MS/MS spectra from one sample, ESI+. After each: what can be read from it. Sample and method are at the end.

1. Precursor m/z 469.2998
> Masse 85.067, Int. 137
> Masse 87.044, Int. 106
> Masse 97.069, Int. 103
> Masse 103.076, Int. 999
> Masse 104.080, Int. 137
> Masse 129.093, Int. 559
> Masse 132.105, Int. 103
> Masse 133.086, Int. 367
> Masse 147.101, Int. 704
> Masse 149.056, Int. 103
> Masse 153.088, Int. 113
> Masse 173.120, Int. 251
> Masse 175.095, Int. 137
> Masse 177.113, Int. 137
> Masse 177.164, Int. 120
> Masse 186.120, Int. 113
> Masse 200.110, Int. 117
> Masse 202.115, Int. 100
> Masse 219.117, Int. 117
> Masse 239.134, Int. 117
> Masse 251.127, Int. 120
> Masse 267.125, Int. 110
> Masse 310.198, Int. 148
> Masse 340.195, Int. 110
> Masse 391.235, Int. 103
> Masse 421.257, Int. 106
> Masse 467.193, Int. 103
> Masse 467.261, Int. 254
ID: Best ion formula, uncertain: C22H45O10+. (p = 0.58). Observed at 3.7 min.
Peak assignments: 87.044 C4H7O2+; 103.076 C5H11O2+; 129.093 C7H13O2+; 133.086 C6H13O3+; 147.101 C7H15O3+; 175.095 C8H15O4+; 177.113 C8H17O4+; 177.164 C13H21+; 219.117 C17H15+; 251.127 C14H19O4+; 391.235 C19H35O8+ (loss of C3H10O2)
Ranked candidates for C22H44O10 [M+H]+: C=CCOCCOCCOCCOCCOCCOCCOCCOCCOCCOC (4%); 1,4,7,10,13,17,20,23,26,29-decaoxacyclodotriacontane, C1COCCOCCOCCOCCOCCCOCCOCCOCCOCCOC1 (4%); CCC(C)C(=O)OCCOCCOCCOCCOCCOCCOCCOCCOC (4%); C=COCCCOCCOCCOCCOCCOCCOCCOCCOCCOC (3%); none of these (85%)

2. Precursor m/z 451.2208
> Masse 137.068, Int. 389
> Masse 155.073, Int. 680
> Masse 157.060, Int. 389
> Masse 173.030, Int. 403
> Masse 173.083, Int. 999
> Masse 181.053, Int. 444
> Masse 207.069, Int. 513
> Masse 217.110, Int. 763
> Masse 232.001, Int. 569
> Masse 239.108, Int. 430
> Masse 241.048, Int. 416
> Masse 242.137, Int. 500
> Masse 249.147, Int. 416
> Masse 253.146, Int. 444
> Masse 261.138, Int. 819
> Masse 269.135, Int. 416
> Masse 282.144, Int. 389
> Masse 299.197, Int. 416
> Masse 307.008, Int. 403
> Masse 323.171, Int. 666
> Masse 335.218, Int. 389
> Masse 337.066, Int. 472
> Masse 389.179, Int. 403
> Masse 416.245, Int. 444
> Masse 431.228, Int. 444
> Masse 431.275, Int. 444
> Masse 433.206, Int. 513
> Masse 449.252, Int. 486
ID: The ion is C20H35O11+. This scan alone may not settle the call. Observed at 3.5 min.

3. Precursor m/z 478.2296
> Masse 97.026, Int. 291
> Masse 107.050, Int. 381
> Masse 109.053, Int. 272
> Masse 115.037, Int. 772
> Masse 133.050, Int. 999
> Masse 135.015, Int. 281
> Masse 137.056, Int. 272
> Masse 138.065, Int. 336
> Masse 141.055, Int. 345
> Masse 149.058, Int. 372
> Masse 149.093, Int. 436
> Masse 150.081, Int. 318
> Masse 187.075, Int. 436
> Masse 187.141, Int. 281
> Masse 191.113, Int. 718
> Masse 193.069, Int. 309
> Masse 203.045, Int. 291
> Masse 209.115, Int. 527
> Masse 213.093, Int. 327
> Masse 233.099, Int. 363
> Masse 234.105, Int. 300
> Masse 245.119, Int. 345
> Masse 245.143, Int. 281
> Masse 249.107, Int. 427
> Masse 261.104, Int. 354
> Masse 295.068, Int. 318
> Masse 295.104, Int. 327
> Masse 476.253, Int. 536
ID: Best ion formula, uncertain: C21H36NO11+. (p = 0.82). Observed at 2.6 min.
Peak assignments: 107.050 C7H7O+; 133.050 C5H9O4+; 141.055 C7H9O3+; 149.058 C9H9O2+; 187.075 C12H11O2+; 193.069 C7H13O6+; 209.115 C12H17O3+; 213.093 C14H13O2+; 233.099 C10H17O6+; 245.119 C15H17O3+; 295.068 C10H15O10+; 295.104 C11H19O9+

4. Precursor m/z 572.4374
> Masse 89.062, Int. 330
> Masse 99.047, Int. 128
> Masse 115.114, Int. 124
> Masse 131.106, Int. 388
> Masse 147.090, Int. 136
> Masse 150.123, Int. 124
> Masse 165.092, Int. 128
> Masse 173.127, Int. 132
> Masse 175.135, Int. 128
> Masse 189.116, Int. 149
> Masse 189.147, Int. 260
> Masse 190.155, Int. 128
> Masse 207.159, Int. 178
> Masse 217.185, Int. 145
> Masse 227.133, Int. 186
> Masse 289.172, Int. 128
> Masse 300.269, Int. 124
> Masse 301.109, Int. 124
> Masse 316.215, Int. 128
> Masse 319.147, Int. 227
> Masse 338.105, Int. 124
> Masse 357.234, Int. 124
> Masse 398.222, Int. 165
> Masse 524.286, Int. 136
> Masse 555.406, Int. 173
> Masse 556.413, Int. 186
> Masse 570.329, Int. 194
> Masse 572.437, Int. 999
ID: Best ion formula, uncertain: C28H62NO10+. The call may need more than this one scan. Observed at 5.4 min.

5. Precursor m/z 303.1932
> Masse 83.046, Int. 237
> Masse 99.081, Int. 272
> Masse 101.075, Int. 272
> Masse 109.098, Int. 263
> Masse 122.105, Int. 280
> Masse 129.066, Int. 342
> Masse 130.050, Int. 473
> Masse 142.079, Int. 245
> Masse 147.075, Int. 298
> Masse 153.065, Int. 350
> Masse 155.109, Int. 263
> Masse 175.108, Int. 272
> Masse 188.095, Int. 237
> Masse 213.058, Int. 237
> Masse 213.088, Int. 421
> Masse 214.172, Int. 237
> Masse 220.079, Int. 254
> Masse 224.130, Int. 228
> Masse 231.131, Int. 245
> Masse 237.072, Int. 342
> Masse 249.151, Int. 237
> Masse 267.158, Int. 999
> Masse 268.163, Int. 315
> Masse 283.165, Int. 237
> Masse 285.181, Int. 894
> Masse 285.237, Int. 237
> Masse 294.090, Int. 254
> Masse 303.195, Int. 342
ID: Best ion formula, uncertain: C14H27N2O5+. This scan alone may not settle the call. Observed at 3.1 min.

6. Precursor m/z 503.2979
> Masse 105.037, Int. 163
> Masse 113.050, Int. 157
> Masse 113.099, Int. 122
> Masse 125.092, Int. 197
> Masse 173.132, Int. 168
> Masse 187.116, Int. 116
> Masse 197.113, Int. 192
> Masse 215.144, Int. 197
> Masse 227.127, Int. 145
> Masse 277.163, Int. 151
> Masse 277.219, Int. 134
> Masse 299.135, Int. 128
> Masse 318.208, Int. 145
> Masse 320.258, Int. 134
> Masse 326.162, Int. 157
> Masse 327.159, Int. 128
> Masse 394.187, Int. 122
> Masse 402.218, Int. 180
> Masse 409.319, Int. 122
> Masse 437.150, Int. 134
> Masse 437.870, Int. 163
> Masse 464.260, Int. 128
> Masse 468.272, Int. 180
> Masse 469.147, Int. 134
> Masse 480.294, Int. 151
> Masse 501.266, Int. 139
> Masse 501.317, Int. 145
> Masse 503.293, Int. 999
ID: Best ion formula, uncertain: C24H48KO8+. This ion alone may not settle the call. Some main peaks are unassigned, so the spectrum may be mixed. Observed at 5.4 min.

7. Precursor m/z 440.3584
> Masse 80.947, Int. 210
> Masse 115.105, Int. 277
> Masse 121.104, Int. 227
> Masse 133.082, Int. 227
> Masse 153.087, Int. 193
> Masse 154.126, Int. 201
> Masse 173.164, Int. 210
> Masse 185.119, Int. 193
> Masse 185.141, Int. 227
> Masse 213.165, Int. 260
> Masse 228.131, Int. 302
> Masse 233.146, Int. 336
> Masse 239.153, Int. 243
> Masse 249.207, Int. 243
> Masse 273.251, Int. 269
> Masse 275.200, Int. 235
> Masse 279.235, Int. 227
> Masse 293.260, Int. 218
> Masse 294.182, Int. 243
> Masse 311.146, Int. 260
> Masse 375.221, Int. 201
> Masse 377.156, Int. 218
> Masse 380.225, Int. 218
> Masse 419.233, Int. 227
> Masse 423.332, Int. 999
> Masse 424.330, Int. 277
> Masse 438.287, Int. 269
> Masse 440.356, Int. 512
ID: Best ion formula, uncertain: C22H50NO7+. This scan alone may not settle the call. Some main peaks are unassigned, so the spectrum may be mixed. Observed at 5.8 min.

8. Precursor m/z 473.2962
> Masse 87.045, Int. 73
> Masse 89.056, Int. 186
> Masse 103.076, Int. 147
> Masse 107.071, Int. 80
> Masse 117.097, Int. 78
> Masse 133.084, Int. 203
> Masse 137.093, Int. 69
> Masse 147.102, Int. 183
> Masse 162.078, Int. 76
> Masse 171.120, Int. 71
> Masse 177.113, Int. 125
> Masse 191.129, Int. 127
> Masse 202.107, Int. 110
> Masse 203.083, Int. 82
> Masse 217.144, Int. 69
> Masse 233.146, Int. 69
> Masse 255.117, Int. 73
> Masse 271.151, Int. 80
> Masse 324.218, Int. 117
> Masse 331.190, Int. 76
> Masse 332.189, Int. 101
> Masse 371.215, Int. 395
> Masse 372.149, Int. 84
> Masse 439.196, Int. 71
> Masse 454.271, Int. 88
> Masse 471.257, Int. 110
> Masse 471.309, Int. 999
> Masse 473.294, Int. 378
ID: Best ion formula, uncertain: C21H45O11+. Some main peaks are unassigned, so the spectrum may be mixed. Observed at 4.0 min.

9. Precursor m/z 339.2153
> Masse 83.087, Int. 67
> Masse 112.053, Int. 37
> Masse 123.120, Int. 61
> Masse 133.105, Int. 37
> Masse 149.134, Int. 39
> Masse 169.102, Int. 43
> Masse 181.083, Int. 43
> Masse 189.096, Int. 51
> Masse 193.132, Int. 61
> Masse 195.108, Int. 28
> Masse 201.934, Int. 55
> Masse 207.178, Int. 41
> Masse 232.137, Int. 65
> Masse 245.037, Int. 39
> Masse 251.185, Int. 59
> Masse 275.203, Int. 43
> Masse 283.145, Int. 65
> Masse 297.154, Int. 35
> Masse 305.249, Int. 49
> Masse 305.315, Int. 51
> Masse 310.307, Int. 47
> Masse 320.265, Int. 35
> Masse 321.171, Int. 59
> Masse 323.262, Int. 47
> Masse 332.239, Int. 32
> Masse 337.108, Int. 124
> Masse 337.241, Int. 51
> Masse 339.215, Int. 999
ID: By mass alone: 149.134 C11H17+, 83.087 C6H11+. No formula scored well. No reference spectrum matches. Observed at 5.8 min.

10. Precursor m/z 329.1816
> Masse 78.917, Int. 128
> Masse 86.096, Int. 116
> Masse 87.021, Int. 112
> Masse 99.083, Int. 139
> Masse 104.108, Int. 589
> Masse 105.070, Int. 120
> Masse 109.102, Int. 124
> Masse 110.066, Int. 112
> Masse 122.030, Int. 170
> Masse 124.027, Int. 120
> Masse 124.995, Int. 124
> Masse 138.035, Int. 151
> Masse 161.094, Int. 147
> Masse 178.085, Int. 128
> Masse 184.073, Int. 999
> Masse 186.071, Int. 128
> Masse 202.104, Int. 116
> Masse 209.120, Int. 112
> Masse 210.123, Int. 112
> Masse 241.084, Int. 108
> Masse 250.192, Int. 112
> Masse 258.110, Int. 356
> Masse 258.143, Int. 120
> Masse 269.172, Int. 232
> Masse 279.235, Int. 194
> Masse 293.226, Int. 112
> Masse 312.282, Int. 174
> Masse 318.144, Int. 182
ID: By mass alone: 109.102 C8H13+, 104.108 C5H14NO+, 86.096 C5H12N+. Commonly read as 104.108 (choline), though other structures fit. No formula scored well. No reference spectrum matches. Observed at 3.9 min.

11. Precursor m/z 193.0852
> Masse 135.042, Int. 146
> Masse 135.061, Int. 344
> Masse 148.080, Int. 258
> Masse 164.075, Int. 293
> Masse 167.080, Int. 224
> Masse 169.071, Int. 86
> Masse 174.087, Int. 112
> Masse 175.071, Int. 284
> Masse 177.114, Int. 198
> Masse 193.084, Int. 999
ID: Best ion formula, uncertain: C9H14NaO3+. This ion alone may not settle the call. Observed at 2.5 min.

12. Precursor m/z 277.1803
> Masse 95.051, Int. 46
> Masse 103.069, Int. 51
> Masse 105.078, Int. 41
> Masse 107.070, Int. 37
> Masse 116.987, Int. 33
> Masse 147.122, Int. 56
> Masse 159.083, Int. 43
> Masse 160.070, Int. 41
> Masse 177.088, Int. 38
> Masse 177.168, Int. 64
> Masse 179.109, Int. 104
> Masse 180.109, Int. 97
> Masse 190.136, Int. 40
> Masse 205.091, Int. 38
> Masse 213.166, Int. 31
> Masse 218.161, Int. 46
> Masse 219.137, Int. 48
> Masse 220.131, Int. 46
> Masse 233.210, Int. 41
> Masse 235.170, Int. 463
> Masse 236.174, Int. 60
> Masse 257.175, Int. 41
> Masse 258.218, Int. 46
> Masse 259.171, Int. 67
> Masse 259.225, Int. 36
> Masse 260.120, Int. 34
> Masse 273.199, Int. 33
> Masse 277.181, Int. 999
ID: Best ion formula, uncertain: C17H25O3+. (p = 0.60). Observed at 6.1 min.
Peak assignments: 107.070 C4H11O3+; 213.166 C16H21+ (loss of CH2O2 + H2O); 219.137 C14H19O2+ (loss of C3H6O); 235.170 C15H23O2+ (loss of C2H2O); 259.171 C17H23O2+ (loss of H2O); 277.181 precursor

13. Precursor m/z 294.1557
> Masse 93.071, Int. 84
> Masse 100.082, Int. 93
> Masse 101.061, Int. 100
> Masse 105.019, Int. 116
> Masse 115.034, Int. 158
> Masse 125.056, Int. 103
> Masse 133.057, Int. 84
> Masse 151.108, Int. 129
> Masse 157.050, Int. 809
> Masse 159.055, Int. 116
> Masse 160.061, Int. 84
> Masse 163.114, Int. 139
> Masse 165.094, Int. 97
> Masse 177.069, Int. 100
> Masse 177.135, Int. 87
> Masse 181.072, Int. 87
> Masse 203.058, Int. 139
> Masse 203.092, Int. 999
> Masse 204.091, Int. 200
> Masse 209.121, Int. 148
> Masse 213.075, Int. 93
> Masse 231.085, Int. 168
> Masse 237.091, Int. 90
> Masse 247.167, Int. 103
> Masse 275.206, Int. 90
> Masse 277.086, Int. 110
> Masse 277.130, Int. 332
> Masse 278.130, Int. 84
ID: [M+NH4]+ of C12H20O7; best candidate, uncertain: Triethyl citrate, CCOC(=O)CC(O)(CC(=O)OCC)C(=O)OCC. This scan alone may not settle the call. (p = 0.54). Observed at 3.8 min.
Peak assignments: 93.071 C7H9+; 101.061 C5H9O2+; 105.019 C3H5O4+; 157.050 C7H9O4+; 160.061 C6H10NO4+; 181.072 C6H13O6+; 203.092 C9H15O5+ (loss of C3H9NO2); 213.075 C10H13O5+ (loss of C2H11NO2); 231.085 C10H15O6+ (loss of C2H9NO); 277.130 C12H21O7+ (loss of NH3)
Ranked candidates for C12H20O7 [M+NH4]+: Triethyl citrate, CCOC(=O)CC(O)(CC(=O)OCC)C(=O)OCC (54%); none of these (46%)

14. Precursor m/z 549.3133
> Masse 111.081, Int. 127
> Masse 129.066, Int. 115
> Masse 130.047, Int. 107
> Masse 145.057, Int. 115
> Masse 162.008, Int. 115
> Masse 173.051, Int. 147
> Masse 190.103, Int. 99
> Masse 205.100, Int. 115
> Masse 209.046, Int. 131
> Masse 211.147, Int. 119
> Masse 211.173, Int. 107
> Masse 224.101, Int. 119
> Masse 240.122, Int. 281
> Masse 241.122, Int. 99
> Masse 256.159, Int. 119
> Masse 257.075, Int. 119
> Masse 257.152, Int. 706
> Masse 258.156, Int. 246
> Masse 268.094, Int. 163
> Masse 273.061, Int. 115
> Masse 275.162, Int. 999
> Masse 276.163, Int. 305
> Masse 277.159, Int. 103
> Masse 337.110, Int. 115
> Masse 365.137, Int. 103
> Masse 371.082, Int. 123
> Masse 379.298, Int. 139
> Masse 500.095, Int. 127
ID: The ion is C24H45N4O10+. This scan alone may not settle the call. (p = 0.92). Observed at 2.0 min.
Peak assignments: 111.081 C7H11O+; 129.066 C5H9N2O2+; 211.147 C16H19+; 224.101 C10H14N3O3+; 277.159 C20H21O+; 337.110 C13H21O10+; 379.298 C22H39N2O3+

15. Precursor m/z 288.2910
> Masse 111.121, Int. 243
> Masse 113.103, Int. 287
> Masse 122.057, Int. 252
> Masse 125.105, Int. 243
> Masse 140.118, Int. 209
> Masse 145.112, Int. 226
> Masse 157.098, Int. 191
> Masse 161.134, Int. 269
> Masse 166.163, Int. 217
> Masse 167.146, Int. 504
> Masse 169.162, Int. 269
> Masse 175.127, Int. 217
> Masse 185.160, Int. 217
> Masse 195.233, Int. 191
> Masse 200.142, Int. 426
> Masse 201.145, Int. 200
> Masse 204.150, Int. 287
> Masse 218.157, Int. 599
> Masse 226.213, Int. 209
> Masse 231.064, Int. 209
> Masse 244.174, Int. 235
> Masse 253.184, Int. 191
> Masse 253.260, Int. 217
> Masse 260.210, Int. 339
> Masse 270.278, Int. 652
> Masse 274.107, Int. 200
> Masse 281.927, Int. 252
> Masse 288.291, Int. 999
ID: Best ion formula, uncertain: C17H38NO2+. This scan alone may not settle the call. Some main peaks are unassigned, so the spectrum may be mixed. Observed at 5.3 min.

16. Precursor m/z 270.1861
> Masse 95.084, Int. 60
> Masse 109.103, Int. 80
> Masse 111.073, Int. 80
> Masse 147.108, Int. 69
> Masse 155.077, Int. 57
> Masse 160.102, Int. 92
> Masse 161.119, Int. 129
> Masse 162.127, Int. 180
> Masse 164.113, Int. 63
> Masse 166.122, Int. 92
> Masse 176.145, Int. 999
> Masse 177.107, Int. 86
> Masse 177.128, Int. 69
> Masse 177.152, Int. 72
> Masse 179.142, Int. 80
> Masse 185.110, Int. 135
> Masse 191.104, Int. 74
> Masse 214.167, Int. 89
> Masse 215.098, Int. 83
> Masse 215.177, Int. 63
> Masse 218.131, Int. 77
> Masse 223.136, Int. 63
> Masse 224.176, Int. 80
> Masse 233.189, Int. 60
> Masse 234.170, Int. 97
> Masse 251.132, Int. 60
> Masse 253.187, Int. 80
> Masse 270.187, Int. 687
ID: Formula candidates: C18H24NO+ (47% of fragment height). The first would be C18H23NO as [M+H]+. Assuming C18H24NO+: main product ions: 179.142 C12H19O+, 177.128 C12H17O+, 176.145 C12H18N+, 166.122 C10H16NO+, 162.127 C11H16N+, 109.103 C8H13+, 95.084 C7H11+. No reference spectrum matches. Observed at 4.3 min.

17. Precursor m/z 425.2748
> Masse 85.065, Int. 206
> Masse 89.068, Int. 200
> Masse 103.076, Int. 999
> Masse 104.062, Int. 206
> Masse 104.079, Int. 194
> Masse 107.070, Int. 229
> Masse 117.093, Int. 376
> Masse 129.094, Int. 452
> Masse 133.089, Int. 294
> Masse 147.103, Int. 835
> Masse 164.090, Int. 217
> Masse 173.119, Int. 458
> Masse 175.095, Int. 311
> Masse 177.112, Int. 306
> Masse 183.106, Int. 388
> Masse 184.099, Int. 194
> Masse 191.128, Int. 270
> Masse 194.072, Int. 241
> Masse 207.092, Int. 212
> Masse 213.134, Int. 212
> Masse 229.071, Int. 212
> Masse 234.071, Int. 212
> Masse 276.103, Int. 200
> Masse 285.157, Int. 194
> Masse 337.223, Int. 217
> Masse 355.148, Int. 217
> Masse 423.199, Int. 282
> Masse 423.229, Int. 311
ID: By mass alone: 107.070 C4H11O3+. No formula scored well. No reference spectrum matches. Observed at 3.6 min.

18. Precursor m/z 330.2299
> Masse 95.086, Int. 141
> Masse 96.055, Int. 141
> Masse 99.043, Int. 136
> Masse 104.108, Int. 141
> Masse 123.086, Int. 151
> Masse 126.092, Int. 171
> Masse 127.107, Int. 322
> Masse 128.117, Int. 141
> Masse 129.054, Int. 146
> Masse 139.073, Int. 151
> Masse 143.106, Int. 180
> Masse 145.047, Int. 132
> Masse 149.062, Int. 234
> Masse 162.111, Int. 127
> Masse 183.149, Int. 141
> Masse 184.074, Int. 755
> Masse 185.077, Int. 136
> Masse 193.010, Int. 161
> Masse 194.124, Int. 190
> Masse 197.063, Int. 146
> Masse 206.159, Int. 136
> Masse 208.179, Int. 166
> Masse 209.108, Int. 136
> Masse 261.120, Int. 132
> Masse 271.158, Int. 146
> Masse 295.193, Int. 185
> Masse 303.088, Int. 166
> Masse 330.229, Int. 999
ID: Mass differences fit H2O + NH3 to 295.193, C3H9N to 271.158. By mass alone: 104.108 C5H14NO+. Commonly read as 104.108 (choline), though other structures fit. No formula scored well. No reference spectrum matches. Observed at 3.8 min.

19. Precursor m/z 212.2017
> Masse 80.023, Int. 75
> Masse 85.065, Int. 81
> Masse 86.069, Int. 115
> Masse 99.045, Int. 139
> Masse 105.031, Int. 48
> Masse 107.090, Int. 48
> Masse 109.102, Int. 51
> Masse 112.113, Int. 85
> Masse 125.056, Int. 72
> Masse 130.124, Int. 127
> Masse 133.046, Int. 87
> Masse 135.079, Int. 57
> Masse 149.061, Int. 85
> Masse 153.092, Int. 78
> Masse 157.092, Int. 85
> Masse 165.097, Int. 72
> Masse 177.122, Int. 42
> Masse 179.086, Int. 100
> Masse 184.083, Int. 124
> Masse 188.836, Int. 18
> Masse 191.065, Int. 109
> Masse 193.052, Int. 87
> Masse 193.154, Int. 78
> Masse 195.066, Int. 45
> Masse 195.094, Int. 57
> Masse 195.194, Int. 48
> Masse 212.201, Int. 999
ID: By mass alone: 130.124 C7H16NO+, 112.113 C7H14N+, 109.102 C8H13+. No formula scored well. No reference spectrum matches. Observed at 3.0 min.

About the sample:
Species: Homo sapiens
Acquired on: maXis
Preparation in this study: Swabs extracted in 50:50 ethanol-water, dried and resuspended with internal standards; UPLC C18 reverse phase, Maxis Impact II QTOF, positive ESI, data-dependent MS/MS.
Clinical group: healthy
Method: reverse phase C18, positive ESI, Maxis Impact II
Material: skin swab, armpit
Time: Week 10
Project: Lululemon clothes study
MassIVE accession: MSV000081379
